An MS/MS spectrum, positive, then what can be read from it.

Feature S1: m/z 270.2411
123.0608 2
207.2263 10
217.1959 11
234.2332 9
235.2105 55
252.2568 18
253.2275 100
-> Composition C16H32NO2+; not identified further. A better scan would help confirm this. Much of the strong signal is not assigned to this ion. It comes off at 13.1 min.

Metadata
Species: Homo sapiens
Mass spectrometer: LTQ Orbitrap Velos
Study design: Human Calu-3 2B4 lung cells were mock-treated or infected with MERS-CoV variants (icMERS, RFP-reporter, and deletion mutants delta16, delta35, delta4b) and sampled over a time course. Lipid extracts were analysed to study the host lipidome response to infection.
Treatment: MERS-CoV delta16 mutant infection
Material: Calu-3 2B4 cells
Method: lipidomics, positive mode
Time: 3 hours
Title: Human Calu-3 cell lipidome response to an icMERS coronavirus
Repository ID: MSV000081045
